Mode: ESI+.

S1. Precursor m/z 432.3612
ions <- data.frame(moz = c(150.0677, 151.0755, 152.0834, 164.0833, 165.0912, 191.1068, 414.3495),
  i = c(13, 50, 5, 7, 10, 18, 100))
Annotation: Tentative formulas, best first: C24H51NO3P+ 0.10. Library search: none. Elutes at 645 s.

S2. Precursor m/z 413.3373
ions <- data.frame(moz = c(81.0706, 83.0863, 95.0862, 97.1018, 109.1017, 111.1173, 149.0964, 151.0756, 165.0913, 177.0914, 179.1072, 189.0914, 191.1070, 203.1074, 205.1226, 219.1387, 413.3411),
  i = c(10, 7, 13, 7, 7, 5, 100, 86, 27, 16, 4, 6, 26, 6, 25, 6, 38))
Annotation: Fragments with one fitting formula: 149.0964 C10H13O+, 109.1017 C8H13+, 97.1018 C7H13+, 95.0862 C7H11+, 83.0863 C6H11+, 81.0706 C6H9+. Formula: undetermined. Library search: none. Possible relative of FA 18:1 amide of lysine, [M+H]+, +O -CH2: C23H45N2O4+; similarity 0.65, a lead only. Elutes at 646 s.

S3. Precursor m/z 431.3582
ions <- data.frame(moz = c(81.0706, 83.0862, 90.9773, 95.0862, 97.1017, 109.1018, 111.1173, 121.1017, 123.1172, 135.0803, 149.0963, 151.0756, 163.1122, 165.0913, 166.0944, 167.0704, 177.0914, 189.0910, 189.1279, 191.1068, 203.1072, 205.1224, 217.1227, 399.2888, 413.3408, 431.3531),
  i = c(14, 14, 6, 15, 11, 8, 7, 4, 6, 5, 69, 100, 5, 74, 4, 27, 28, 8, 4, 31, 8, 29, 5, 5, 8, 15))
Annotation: Fragments with one fitting formula: 149.0963 C10H13O+, 123.1172 C9H15+, 111.1173 C8H15+, 109.1018 C8H13+, 97.1017 C7H13+, 95.0862 C7H11+, 83.0862 C6H11+, 81.0706 C6H9+. Formula: undetermined. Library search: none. Elutes at 647 s.

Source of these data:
Source: Mus musculus
Acquired on: Q Exactive
Study design: Mice were fed a normal, iron-enriched (0.6% Fe) or iron-depleted diet for about three months. Fecal metabolites were tracked over time to see how dietary iron changes the gut metabolome.
Treatment: normal chow diet (control)
Method: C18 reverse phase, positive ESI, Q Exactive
Time: day 96
Extract: methanol-water (4:1)
Health: healthy
Material: feces
Dataset: Mouse dietary study - iron supplementation and depletion
